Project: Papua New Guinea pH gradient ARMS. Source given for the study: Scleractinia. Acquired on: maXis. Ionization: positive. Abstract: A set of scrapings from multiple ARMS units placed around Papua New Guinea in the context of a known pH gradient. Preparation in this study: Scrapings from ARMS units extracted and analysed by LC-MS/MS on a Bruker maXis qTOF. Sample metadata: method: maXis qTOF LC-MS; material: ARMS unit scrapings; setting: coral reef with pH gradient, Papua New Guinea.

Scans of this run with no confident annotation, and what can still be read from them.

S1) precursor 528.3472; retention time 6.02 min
104.1080: 18.3 = C5H14NO+ / 105.1107: 9.6 / 117.0518: 9.8 / 120.9684: 10.7 = C2H2O4P+ / 124.9983: 13.7 = C2H6O4P+ / 136.9294: 8.7 / 139.1085: 7.8 / 146.9831: 100.0 = C4H4O4P+ / 155.0120: 8.9 / 155.1086: 18.8 / 168.0792: 52.6 / 182.0992: 11.3 / 184.0734: 25.6 / 196.0699: 9.3 / 220.1325: 7.5 = C13H18NO2+ / 234.1377: 9.5 / 242.1253: 8.2 / 252.8889: 7.9 / 258.1027: 7.6 / 272.9243: 12.1 / 285.2381: 7.3 / 325.2763: 37.6 / 326.2826: 8.7 / 350.8713: 8.1 / 471.1035: 9.9 / 471.2483: 45.7 / 472.2520: 15.1 / 524.2775: 7.8
Result: Best ion formula, uncertain: C28H51NO6P+. A better scan would help confirm this. Confidence 0.74.

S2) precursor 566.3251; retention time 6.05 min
64.9693: 11.1 / 104.1078: 42.0 = C5H14NO+ / 114.1247: 10.4 / 146.9813: 42.8 = C2H5NaO4P+ / 158.9666: 11.5 / 171.1130: 13.0 / 191.1518: 11.1 / 207.9973: 15.5 = C3H8NNaO6P+ / 271.0434: 10.2 / 281.1921: 11.6 / 333.0894: 10.9 / 361.2730: 24.2 / 449.1942: 16.2 / 450.2059: 10.2 / 463.2073: 16.1 / 463.2443: 12.3 / 467.2124: 26.5 = C22H37NaO7P+ / 472.2615: 11.5 / 481.2397: 27.1 / 482.2263: 16.6 = C22H38NNaO7P+ / 507.2459: 100.0 = C25H41NaO7P+ / 508.2431: 28.4 = C24H40NNaO7P+ / 508.6740: 10.9 / 509.2569: 23.6 = C25H43NaO7P+ / 523.2283: 11.1 / 524.2466: 15.5 / 530.3173: 11.8 / 566.3190: 14.1 = C28H50NNaO7P+ precursor
Result: Best ion formula, uncertain: C28H50NNaO7P+. A better scan would help confirm this. Confidence 0.78.

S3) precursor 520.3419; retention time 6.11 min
103.8657: 6.2 / 104.1068: 34.5 = C5H14NO+ / 125.0000: 13.8 = C2H6O4P+ / 125.0852: 6.3 / 137.1019: 5.6 / 183.1427: 5.3 / 184.0746: 100.0 / 185.0782: 13.0 / 192.9503: 5.6 / 196.0740: 5.3 / 198.1096: 5.4 = C10H16NO3+ / 199.0350: 6.3 = C5H12O6P+ / 210.9731: 5.9 / 213.0130: 8.8 = C5H10O7P+ / 226.9403: 6.1 / 258.1156: 6.3 / 268.8856: 6.1 / 308.8910: 7.7 / 400.1902: 6.3 / 406.1842: 5.6 / 415.2184: 6.8 / 428.8446: 6.5 / 454.1937: 12.2 / 457.2336: 9.6 / 460.2486: 10.9 / 477.1619: 5.5 / 490.7644: 7.3 / 520.3412: 18.5 = C26H51NO7P+ precursor
Result: Tentatively the lipid LPC 18:2 (C26H50NO7P, [M+H]+). Confidence 0.57.

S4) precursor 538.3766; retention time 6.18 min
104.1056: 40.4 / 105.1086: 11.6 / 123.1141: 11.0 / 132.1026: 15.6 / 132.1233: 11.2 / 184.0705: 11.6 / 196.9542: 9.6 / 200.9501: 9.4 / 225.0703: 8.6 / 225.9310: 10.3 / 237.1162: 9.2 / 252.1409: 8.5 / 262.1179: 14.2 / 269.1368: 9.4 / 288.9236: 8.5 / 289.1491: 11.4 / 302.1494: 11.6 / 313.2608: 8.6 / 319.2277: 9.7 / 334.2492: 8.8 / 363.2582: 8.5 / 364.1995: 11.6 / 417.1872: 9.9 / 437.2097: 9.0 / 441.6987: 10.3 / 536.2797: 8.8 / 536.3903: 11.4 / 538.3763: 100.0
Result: Best ion formula, uncertain: C30H52NO7+. A better scan would help confirm this.

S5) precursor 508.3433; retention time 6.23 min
98.9817: 8.3 / 104.1061: 60.1 = C5H14NO+ / 107.9744: 8.8 / 108.0965: 8.6 / 164.1066: 8.8 = C10H14NO+ / 176.9904: 20.6 / 184.0735: 100.0 / 185.0820: 15.8 = C9H13O4+ / 195.0057: 14.4 / 242.2837: 10.4 = C16H36N+ / 243.2915: 11.3 / 259.1208: 8.8 / 269.0472: 16.8 / 271.1653: 8.6 / 313.2736: 25.7 = C19H37O3+ / 314.2757: 10.1 / 327.2753: 8.8 / 333.1737: 8.5 / 341.1472: 8.8 / 352.9215: 8.3 / 373.1454: 9.1 / 395.7757: 10.9 / 395.9737: 8.5 / 415.2289: 8.8 / 433.2358: 9.3 / 489.2582: 8.5 / 506.3586: 16.3 / 508.3503: 8.8
Result: Tentatively the lipid LPC 17:1 (C25H50NO7P, [M+H]+). A better scan would help confirm this. Confidence 0.68.

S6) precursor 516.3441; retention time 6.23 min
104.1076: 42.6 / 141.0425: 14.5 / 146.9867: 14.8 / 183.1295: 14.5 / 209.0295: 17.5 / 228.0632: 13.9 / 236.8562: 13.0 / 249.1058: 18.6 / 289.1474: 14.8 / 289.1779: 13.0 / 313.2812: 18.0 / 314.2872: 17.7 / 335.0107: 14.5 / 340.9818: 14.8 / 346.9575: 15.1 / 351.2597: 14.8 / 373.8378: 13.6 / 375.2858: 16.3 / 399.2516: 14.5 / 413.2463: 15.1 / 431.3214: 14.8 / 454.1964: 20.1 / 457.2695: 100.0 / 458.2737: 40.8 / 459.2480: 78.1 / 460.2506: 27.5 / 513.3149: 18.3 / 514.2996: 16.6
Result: Best ion formula, uncertain: C25H52NNaO6P+. A better scan would help confirm this.

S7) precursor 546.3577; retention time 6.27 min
104.1078: 55.9 = C5H14NO+ / 105.0742: 9.7 / 105.1129: 8.6 / 109.1008: 8.8 = C8H13+ / 115.0881: 7.9 / 125.0030: 11.8 / 131.0852: 8.6 = C10H11+ / 146.9822: 15.8 = C4H4O4P+ / 184.0743: 100.0 / 184.1058: 9.7 / 185.0743: 12.4 / 231.1694: 9.2 / 237.1136: 7.8 / 248.2460: 7.2 / 249.1813: 7.3 = C16H25O2+ / 258.1102: 15.9 / 289.2423: 9.4 / 300.9301: 9.4 / 324.8915: 7.8 / 339.2883: 23.1 = C21H39O3+ / 364.2914: 7.9 / 369.1620: 8.9 / 385.9671: 7.8 / 485.2628: 22.1 / 486.2732: 11.8 / 528.3212: 12.8 / 528.3563: 7.8 / 546.3535: 23.1 = C28H53NO7P+ precursor
Result: Tentatively the lipid LPC 20:3 (C28H52NO7P, [M+H]+). Confidence 0.57.

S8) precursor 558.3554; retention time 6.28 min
104.1083: 36.6 = C5H14NO+ / 116.1087: 16.2 / 124.9988: 14.7 = C2H6O4P+ / 182.0324: 15.0 / 184.0755: 100.0 = C12H10NO+ / 185.0819: 16.2 = C9H13O4+ / 200.9519: 15.6 / 207.0461: 18.0 / 217.1080: 12.9 / 238.9836: 16.8 / 251.1013: 12.6 = C10H20O5P+ / 270.0229: 12.0 / 279.9095: 13.8 / 288.9251: 19.2 / 315.9265: 12.9 / 346.9168: 13.8 / 351.2896: 13.8 = C22H39O3+ / 363.1945: 14.1 = C17H32O6P+ / 375.3131: 13.8 / 416.7208: 17.1 / 470.2711: 12.6 / 484.2530: 12.3 / 501.2982: 12.3 = C26H46O7P+ / 502.3026: 18.0 / 535.0327: 12.9 / 537.4152: 13.2 / 556.2344: 12.9 / 556.3940: 15.3
Result: Likely the lipid LPC 21:4 (C29H52NO7P, [M+H]+). A better scan would help confirm this. Confidence 0.77.

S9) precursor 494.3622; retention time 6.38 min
95.0846: 8.0 = C7H11+ / 98.0995: 8.8 / 99.0999: 6.9 / 104.1078: 100.0 = C5H14NO+ / 105.1085: 8.6 / 109.1024: 6.5 = C8H13+ / 116.0466: 7.9 / 116.1072: 50.7 = C6H14NO+ / 117.1059: 6.4 / 118.1177: 8.4 / 118.1234: 14.3 = C6H16NO+ / 125.0009: 20.2 = C2H6O4P+ / 136.9344: 6.9 / 166.8099: 7.1 / 168.0744: 6.7 / 172.8683: 8.0 / 178.0722: 7.0 / 184.0747: 42.8 / 185.0735: 8.0 / 195.0739: 7.1 / 196.0787: 20.7 / 199.0353: 13.0 = C5H12O6P+ / 325.2701: 9.8 = C20H37O3+ / 357.1590: 6.9 / 445.2724: 24.3 / 446.2611: 7.9 / 483.3647: 6.7 / 494.3601: 19.0 = C25H53NO6P+ precursor
Result: Likely the lipid LPC O-17:1 (C25H52NO6P, [M+H]+). Confidence 0.74.

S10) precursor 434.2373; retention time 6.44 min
131.0897: 6.1 = C7H15S+ / 148.0036: 100.0 / 149.0064: 5.3 / 150.0020: 13.9 = C7H4NOS+ / 161.8504: 5.8 / 174.1554: 8.0 / 195.0043: 6.7 / 201.9489: 9.4 / 204.0045: 5.9 / 211.0253: 5.0 / 230.9001: 6.8 / 231.0846: 8.6 = C14H15OS+ / 235.1288: 5.3 = C12H20NaO3+ / 246.1994: 6.5 / 254.0458: 5.3 / 261.1397: 5.6 / 270.2288: 5.2 / 313.2859: 8.5 / 321.1369: 7.1 / 330.2847: 6.8 / 351.1216: 8.8 / 353.2692: 6.5 = C21H37O4+ / 355.1082: 5.2 / 362.0611: 6.1 / 376.2465: 10.5 / 377.2044: 7.9 / 416.2291: 9.7 / 432.2112: 6.1
Result: C22H37NNaO4S+; most likely C22H37NO4S as [M+Na]+. No structure assigned. This ion alone may not settle the call. Confidence 0.76.

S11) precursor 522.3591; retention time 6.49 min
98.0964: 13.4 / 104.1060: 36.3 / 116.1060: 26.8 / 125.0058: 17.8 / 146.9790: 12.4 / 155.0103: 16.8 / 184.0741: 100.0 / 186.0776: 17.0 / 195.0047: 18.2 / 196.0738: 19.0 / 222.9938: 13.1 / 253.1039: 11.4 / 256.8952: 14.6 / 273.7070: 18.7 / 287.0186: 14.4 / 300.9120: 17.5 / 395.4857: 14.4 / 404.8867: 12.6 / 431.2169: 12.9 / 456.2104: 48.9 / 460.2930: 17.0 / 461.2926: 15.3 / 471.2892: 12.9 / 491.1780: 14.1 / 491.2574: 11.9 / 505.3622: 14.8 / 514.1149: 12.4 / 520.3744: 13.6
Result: Ion formula C26H53NO7P+; adduct and structure open. A better scan would help confirm this.

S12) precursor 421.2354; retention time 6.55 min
141.0875: 5.9 = C6H14NaO2+ / 146.9825: 100.0 / 148.9817: 7.7 / 149.0205: 11.5 / 184.0734: 10.6 / 203.0446: 13.0 / 221.0571: 70.2 / 221.1440: 7.9 / 222.0562: 18.7 / 241.1723: 7.3 / 242.0670: 10.6 / 262.9279: 7.7 / 277.1097: 6.9 / 289.0968: 9.7 / 298.0785: 10.4 / 300.1884: 7.5 / 300.7749: 7.3 / 316.2309: 6.6 / 321.1451: 82.8 = C12H27NaO6P+ / 322.1488: 10.6 / 322.2866: 4.6 / 323.1518: 6.4 / 324.1650: 4.8 / 324.2772: 7.3 / 327.2035: 6.2 = C16H33NaO3P+ / 333.8281: 4.9 / 419.2965: 10.4 / 421.2346: 46.4 = C18H39NaO7P+ precursor
Result: [M+Na]+ of C18H39O7P; best candidate, uncertain: Tri(butoxyethyl)phosphate, CCCCOCCOP(=O)(OCCOCCCC)OCCOCCCC. Likely class: Organic phosphoric acids and derivatives. Confidence 0.62.
Candidates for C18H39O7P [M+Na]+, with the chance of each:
  Tri(butoxyethyl)phosphate, CCCCOCCOP(=O)(OCCOCCCC)OCCOCCCC (0.67)
  something else (0.33)

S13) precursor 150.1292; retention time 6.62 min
47.0153: 4.3 / 91.0565: 6.5 / 92.0600: 5.4 / 97.9880: 2.4 / 101.0014: 3.3 / 104.0441: 3.3 / 105.0555: 2.4 / 105.0739: 3.7 / 106.0678: 4.3 / 107.0708: 8.8 / 108.0838: 2.6 / 115.0587: 6.3 / 118.0594: 2.8 / 120.0806: 24.3 = C8H10N+ / 121.0847: 3.5 / 122.0987: 2.8 / 132.0870: 2.9 / 133.0867: 3.3 / 134.0963: 57.3 = C9H12N+ / 134.1319: 4.4 / 135.1039: 100.0 / 135.9135: 2.1 / 136.1079: 14.3 / 148.1080: 2.3 / 150.1276: 9.3 = C10H16N+ precursor
Result: Best ion formula, uncertain: C10H16N+. A better scan would help confirm this. Confidence 0.69.

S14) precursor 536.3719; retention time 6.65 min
104.1065: 91.8 = C5H14NO+ / 124.9994: 13.8 = C2H6O4P+ / 133.1001: 13.8 = C10H13+ / 184.0767: 100.0 = C12H10NO+ / 185.0743: 15.9 / 195.0013: 14.5 / 220.9323: 15.2 / 240.1105: 12.8 / 243.0028: 15.0 / 258.1039: 14.2 / 309.1533: 14.7 / 353.3024: 22.5 = C22H41O3+ / 408.2161: 13.0 = C18H35NO7P+ / 414.7357: 14.0 / 421.8055: 13.3 / 433.3028: 13.8 / 443.2058: 15.2 / 459.3508: 13.5 / 460.2341: 15.2 / 465.2687: 14.2 / 465.3288: 13.0 = C24H50O6P+ / 476.7704: 16.9 / 494.2886: 18.8 / 498.3277: 12.6 / 499.2739: 12.8 / 518.3635: 22.7 = C27H53NO6P+ / 534.3841: 19.8 / 536.3683: 12.8 = C27H55NO7P+ precursor
Result: Likely the lipid LPC 19:1 (C27H54NO7P, [M+H]+). Confidence 0.74.

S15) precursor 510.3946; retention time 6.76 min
104.1070: 100.0 = C5H14NO+ / 105.1057: 4.3 / 125.0011: 25.6 = C2H6O4P+ / 125.1296: 5.6 / 127.0358: 4.8 / 127.1457: 5.8 / 129.9890: 6.1 / 166.0608: 5.1 = C5H13NO3P+ / 184.0728: 56.3 = C5H15NO4P+ / 185.0769: 8.3 / 220.9363: 4.7 / 234.0920: 7.1 / 236.9171: 4.9 / 239.1431: 5.0 / 288.9202: 5.9 / 343.1951: 6.7 / 371.1599: 4.4 / 371.2558: 4.4 = C17H40O6P+ / 385.2511: 5.7 / 398.0111: 4.9 / 399.2628: 4.7 / 449.7784: 4.8 / 477.8095: 5.0 / 481.2523: 5.3 / 494.3815: 4.3 / 507.3734: 4.9 / 508.3844: 11.8 / 510.3934: 24.2 = C26H57NO6P+ precursor
Result: C26H57NO6P+; most likely C26H56NO6P as [M+H]+. No structure assigned. Likely class: Glycerophospholipids. Confidence 0.81.
